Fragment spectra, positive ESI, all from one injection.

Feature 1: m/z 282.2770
282.2783 <100.0>(precursor) 247.2415 <36.1>(C18H31+ loss of H2O + NH3) 265.2521 <31.6>(C18H33O+ loss of NH3) 97.1007 <12.3>(C7H13+) 135.1165 <11.3>(C10H15+) 149.1322 <10.1>(C11H17+) 114.0910 <9.5>(C6H12NO+) 111.1164 <9.4>(C8H15+) 95.0850 <8.1>(C7H11+) 128.1067 <8.0>(C7H14NO+) 121.1009 <7.0>(C9H13+) 109.1008 <6.7>(C8H13+) 163.1478 <6.7> 142.1224 <5.8>(C8H16NO+)
Call: A weak lead: FA 18:1 amide, C18H35NO, [M+H]+. Confidence 0.61. It comes off at 60.1 min.

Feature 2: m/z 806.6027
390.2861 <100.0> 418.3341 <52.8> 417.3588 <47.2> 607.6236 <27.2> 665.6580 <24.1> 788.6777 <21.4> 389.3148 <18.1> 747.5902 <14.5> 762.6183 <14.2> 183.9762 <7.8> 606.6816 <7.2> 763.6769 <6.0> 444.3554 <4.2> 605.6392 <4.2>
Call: Ion formula probably C47H85NO7P+. A better scan would help confirm this. It comes off at 60.2 min.

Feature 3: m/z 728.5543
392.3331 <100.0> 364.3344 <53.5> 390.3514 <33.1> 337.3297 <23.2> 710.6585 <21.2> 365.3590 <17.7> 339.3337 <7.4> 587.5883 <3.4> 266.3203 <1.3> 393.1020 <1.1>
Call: Ion formula probably C41H79NO7P+. A better scan would help confirm this. It comes off at 59.0 min.

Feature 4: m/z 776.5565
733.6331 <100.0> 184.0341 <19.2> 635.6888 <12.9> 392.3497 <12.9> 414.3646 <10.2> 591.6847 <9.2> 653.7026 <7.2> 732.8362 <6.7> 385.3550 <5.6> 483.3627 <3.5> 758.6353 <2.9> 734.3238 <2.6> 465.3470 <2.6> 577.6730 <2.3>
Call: Ion formula probably C45H79NO7P+. A better scan would help confirm this. Some main peaks are unassigned, so the spectrum may be mixed. It comes off at 59.4 min.

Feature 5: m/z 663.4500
495.2645 <100.0>(C30H40O4P+) 551.3267 <71.7>(C34H48O4P+) 607.3892 <19.7>(C38H56O4P+ loss of C4H8) 439.2023 <13.5>(C26H32O4P+) 663.4516 <1.6>(precursor)
Call: [M+H]+ of C42H63O4P; probably Tris(2,4-di-tert-butylphenyl)phosphate, CC(C)(C)c1ccc(OP(=O)(Oc2ccc(C(C)(C)C)cc2C(C)(C)C)Oc2ccc(C(C)(C)C)cc2C(C)(C)C)c(C(C)(C)C)c1 or a near isomer. Class: Organic phosphoric acids and derivatives. Confidence 0.75. It comes off at 59.8 min.
Ranked candidates for C42H63O4P [M+H]+: Tris(2,4-di-tert-butylphenyl)phosphate, CC(C)(C)c1ccc(OP(=O)(Oc2ccc(C(C)(C)C)cc2C(C)(C)C)Oc2ccc(C(C)(C)C)cc2C(C)(C)C)c(C(C)(C)C)c1, p=0.40; tris(3,5-ditert-butylphenyl) phosphate, CC(C)(C)c1cc(OP(=O)(Oc2cc(C(C)(C)C)cc(C(C)(C)C)c2)Oc2cc(C(C)(C)C)cc(C(C)(C)C)c2)cc(C(C)(C)C)c1, p=0.04; other, p=0.56

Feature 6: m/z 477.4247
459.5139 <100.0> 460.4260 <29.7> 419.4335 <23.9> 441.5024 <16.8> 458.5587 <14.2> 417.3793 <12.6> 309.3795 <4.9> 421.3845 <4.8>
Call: Ion formula probably C29H58NaO3+. Another ion of the same compound would help confirm this. It comes off at 59.9 min.

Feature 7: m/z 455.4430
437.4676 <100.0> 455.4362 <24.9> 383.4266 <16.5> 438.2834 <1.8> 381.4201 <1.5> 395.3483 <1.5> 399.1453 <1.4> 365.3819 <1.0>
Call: Ion formula probably C29H59O3+. A better scan would help confirm this. Some main peaks are unassigned, so the spectrum may be mixed. It comes off at 59.9 min.

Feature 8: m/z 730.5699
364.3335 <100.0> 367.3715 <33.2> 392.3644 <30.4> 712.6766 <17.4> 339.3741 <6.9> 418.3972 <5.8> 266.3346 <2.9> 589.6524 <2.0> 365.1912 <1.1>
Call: Ion formula C41H81NO7P+; adduct and structure open. A better scan would help confirm this. Confidence 0.97. It comes off at 60.3 min.

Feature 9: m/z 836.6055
146.9814 <100.0>(C2H5NaO4P+) 184.0728 <41.2> 631.5640 <28.9> 653.5453 <22.9> 95.0850 <5.6>(C7H11+) 467.2515 <5.3>(C23H41NaO6P+) 109.1007 <4.0>(C8H13+) 97.1006 <3.8> 121.1008 <3.4> 293.2830 <3.3> 135.1164 <3.2> 265.2521 <2.9> 495.2833 <2.6> 124.9994 <2.4>
Call: Likely formula C46H88NO8P ([M+Na]+, ion C46H88NNaO8P+). Class: Glycerophospholipids. A better scan would help confirm this. Confidence 0.77. It comes off at 59.2 min.

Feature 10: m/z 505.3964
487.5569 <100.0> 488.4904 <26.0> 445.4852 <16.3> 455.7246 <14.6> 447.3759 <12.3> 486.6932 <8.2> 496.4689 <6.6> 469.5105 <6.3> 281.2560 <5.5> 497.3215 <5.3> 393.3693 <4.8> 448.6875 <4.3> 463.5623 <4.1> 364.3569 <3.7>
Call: Ion formula probably C30H53N2O4+. A better scan would help confirm this. It comes off at 60.2 min.

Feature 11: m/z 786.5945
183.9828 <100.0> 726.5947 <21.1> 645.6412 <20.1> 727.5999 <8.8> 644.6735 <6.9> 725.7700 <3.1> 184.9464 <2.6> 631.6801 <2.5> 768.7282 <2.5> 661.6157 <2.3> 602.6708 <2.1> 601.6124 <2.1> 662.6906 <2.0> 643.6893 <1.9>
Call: Ion formula probably C44H85NO8P+. A better scan would help confirm this. Some main peaks are unassigned, so the spectrum may be mixed. It comes off at 59.3 min.

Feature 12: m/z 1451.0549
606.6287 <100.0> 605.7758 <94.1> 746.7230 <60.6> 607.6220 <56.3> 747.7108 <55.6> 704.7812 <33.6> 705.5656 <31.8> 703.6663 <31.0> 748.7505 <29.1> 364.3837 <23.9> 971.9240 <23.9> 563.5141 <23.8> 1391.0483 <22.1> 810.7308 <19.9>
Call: Ion formula probably C79H154NO17P2+. A better scan would help confirm this. Some main peaks are unassigned, so the spectrum may be mixed. It comes off at 59.0 min.

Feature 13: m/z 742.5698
339.2884 <100.0>(C21H39O3+) 353.3038 <83.2>(C22H41O3+) 184.0728 <23.8>(C5H15NO4P+) 404.2910 <18.9>(C21H43NO4P+) 683.4962 <15.2>(C39H72O7P+ loss of C3H9N) 390.2758 <14.2>(C20H41NO4P+) 325.2727 <9.1>(C20H37O3+) 367.3192 <8.6>(C23H43O3+) 337.2729 <8.2>(C21H37O3+) 742.5692 <5.5>(precursor) 365.3037 <5.4>(C23H41O3+) 537.5226 <5.3>(C35H69O3+) 306.3148 <3.6> 146.9814 <2.8>
Call: Ion formula probably C42H81NO7P+. It comes off at 59.4 min.

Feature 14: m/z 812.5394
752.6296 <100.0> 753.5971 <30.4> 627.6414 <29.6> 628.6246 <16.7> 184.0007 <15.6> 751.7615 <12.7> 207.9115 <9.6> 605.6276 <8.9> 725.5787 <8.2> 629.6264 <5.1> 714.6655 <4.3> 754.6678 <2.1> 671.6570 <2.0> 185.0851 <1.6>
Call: Ion formula probably C44H79NO10P+. A better scan would help confirm this. Some main peaks are unassigned, so the spectrum may be mixed. It comes off at 60.2 min.

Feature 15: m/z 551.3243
495.2646 <100.0>(C30H40O4P+ loss of C4H8) 439.2024 <54.0>(C26H32O4P+) 383.1402 <12.0>(C22H24O4P+) 551.3270 <5.6>(precursor) 296.2944 <2.0> 282.2786 <1.8> 310.3101 <1.2> 327.0771 <1.1> 268.2629 <1.1>
Call: [M+H]+ of C34H47O4P; best candidate, uncertain: bis(2,4-ditert-butylphenyl) phenyl phosphate, CC(C)(C)c1ccc(OP(=O)(Oc2ccccc2)Oc2ccc(C(C)(C)C)cc2C(C)(C)C)c(C(C)(C)C)c1. Class: Organic phosphoric acids and derivatives. Confidence 0.54. It comes off at 59.0 min.
Ranked candidates for C34H47O4P [M+H]+: bis(2,4-ditert-butylphenyl) phenyl phosphate, CC(C)(C)c1ccc(OP(=O)(Oc2ccccc2)Oc2ccc(C(C)(C)C)cc2C(C)(C)C)c(C(C)(C)C)c1, p=0.54; other, p=0.46

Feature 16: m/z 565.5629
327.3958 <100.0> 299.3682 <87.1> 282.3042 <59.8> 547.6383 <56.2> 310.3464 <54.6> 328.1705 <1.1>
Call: Ion formula C36H73N2O2+; adduct and structure open. A better scan would help confirm this. It comes off at 60.3 min.

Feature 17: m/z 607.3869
495.2646 <100.0>(C30H40O4P+) 551.3270 <26.0>(C34H48O4P+ loss of C4H8) 439.2023 <23.4>(C26H32O4P+) 95.0851 <2.6> 383.1397 <2.3> 109.1009 <2.3> 607.3890 <2.0>(precursor) 97.1007 <1.7> 135.1166 <1.2> 123.1166 <1.1> 266.2557 <1.1> 121.1008 <1.1>
Call: Likely formula C38H55O4P ([M+H]+, ion C38H56O4P+). Class: Organic phosphoric acids and derivatives. Confidence 0.87. It comes off at 59.0 min.
Ranked candidates for C38H55O4P [M+H]+: CC(C)(C)c1ccc(OP(=O)(Oc2ccc(C(C)(C)C)cc2C(C)(C)C)Oc2ccc(C(C)(C)C)cc2C(C)(C)C)cc1 (in silico), p=0.16; (2-tert-butylphenyl) bis(2,4-ditert-butylphenyl) phosphate, CC(C)(C)c1ccc(OP(=O)(Oc2ccccc2C(C)(C)C)Oc2ccc(C(C)(C)C)cc2C(C)(C)C)c(C(C)(C)C)c1, p=0.04; other, p=0.80

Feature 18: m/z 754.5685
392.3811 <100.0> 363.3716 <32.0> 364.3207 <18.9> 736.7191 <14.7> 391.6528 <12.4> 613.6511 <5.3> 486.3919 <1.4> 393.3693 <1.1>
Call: Ion formula C43H81NO7P+; adduct and structure open. A better scan would help confirm this. Some main peaks are unassigned, so the spectrum may be mixed. It comes off at 59.6 min.

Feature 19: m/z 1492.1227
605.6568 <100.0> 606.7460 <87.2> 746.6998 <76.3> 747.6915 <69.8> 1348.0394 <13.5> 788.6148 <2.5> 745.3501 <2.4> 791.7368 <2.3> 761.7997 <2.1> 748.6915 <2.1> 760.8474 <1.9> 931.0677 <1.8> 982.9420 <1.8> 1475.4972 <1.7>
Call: Ion formula C82H161N2O16P2+; adduct and structure open. Another ion of the same compound would help confirm this. Some main peaks are unassigned, so the spectrum may be mixed. It comes off at 59.2 min.

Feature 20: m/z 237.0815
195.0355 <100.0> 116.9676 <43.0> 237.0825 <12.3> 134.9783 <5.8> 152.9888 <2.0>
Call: Likely calcium adduct ion: CaC8H21O3S+. Confidence 0.93. It comes off at 60.1 min.

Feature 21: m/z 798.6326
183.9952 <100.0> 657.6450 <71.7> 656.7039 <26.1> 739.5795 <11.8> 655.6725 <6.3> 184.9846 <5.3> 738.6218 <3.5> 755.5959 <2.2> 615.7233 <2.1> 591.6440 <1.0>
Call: Ion formula probably C46H89NO7P+. A better scan would help confirm this. It comes off at 59.6 min.

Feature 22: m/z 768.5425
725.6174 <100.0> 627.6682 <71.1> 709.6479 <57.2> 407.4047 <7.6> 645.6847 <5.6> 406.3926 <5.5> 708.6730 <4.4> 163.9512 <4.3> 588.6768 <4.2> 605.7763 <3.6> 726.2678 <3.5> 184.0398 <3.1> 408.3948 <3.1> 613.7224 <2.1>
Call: Ion formula C41H80NNaO8P+; adduct and structure open. A better scan would help confirm this. Some main peaks are unassigned, so the spectrum may be mixed. It comes off at 59.2 min.

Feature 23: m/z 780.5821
363.2885 <100.0>(C23H39O3+) 417.3356 <93.6>(C27H45O3+) 391.3197 <55.6>(C25H43O3+) 388.2922 <43.6> 389.2958 <29.3> 95.0850 <24.2>(C7H11+) 387.2887 <21.8>(C25H39O3+) 418.3068 <19.1>(C22H45NO4P+) 364.2605 <18.8>(C18H39NO4P+) 93.0694 <16.2>(C7H9+) 184.0730 <14.7>(C5H15NO4P+) 121.1009 <14.1>(C9H13+) 107.0851 <13.0>(C8H11+) 109.1008 <12.6>(C8H13+)
Call: Ion formula probably C45H83NO7P+. A better scan would help confirm this. Confidence 0.71. It comes off at 59.6 min.

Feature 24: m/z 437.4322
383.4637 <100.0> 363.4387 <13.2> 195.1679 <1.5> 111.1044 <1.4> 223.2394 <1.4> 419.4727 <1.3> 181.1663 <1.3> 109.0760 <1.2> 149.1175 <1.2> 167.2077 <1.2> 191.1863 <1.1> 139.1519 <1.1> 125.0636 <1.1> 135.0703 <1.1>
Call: Ion formula probably C29H57O2+. Another ion of the same compound would help confirm this. Some main peaks are unassigned, so the spectrum may be mixed. It comes off at 59.8 min.

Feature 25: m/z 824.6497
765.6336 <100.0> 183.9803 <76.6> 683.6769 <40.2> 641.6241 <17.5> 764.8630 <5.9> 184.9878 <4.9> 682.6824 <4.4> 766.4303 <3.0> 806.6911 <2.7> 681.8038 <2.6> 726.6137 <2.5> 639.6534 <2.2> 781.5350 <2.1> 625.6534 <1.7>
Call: Ion formula probably C48H91NO7P+. A better scan would help confirm this. It comes off at 60.1 min.

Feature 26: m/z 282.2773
282.2784 <100.0>(precursor) 265.2523 <21.9>(C18H33O+ loss of NH3) 247.2416 <20.4>(C18H31+ loss of H2O + NH3) 97.1007 <5.1>(C7H13+) 135.1166 <4.7>(C10H15+) 111.1165 <4.3>(C8H15+) 114.0910 <4.0>(C6H12NO+) 149.1323 <3.9>(C11H17+) 128.1068 <3.8>(C7H14NO+) 142.1225 <3.2>(C8H16NO+) 95.0851 <3.2>(C7H11+) 163.1479 <3.2> 109.1009 <3.1>(C8H13+) 121.1009 <2.6>(C9H13+)
Call: A weak lead: FA 18:1 amide, C18H35NO, [M+H]+. Confidence 0.61. It comes off at 59.1 min.

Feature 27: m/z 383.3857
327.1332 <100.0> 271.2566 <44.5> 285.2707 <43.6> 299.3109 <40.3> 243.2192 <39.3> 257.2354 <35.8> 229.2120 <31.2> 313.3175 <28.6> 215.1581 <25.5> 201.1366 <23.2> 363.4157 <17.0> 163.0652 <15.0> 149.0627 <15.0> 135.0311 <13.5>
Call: Ion formula probably C25H51O2+. Some main peaks are unassigned, so the spectrum may be mixed. It comes off at 59.9 min.

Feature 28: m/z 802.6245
759.5897 <100.0>(C43H84O8P+ loss of C2H5N) 183.9565 <78.2> 758.6123 <24.4> 661.6045 <15.7> 603.6069 <11.7>(C41H79O2+) 679.6105 <8.5>(C43H84O3P+) 386.2145 <4.3> 184.8884 <4.1> 660.6212 <3.8> 617.6324 <3.7> 678.6899 <3.2> 784.7901 <3.2> 537.4048 <2.5> 704.6307 <2.4>
Call: Ion formula probably C45H89NO8P+. A better scan would help confirm this. Confidence 0.68. It comes off at 59.8 min.

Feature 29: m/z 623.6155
299.3046 <100.0>(C18H39N2O+) 310.3092 <95.3>(C20H40NO+) 327.3362 <86.0>(C20H43N2O+) 282.2782 <79.5>(C18H36NO+) 281.2940 <48.9>(C18H37N2+) 309.3256 <43.0>(C20H41N2+) 565.5652 <41.8>(C36H73N2O2+ loss of C2H6N2) 296.2935 <23.9>(C19H38NO+) 371.3623 <15.6>(C22H47N2O2+) 357.3457 <14.7>(C21H45N2O2+) 339.3344 <8.1> 283.2819 <8.0> 353.3539 <7.8> 511.2578 <7.8>
Call: Ion formula probably C38H79N4O2+. A better scan would help confirm this. Confidence 0.72. It comes off at 60.3 min.
Ranked candidates for C38H78N4O2 [M+H]+: CCCCCCCCCCCCCCCC(=O)NCCNCCNCCNC(=O)CCCCCCCCCCCCCCC, p=0.27; other, p=0.73

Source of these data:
Source: Homo sapiens
Instrument: LTQ Orbitrap Velos
Study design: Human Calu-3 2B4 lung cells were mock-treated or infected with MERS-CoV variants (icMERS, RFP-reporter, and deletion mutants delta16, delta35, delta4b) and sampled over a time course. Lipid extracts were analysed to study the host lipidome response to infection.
Time: 3 hours
Treatment: MERS-CoV delta16 mutant infection
Method: lipidomics, positive mode
Material: Calu-3 2B4 cells
Title: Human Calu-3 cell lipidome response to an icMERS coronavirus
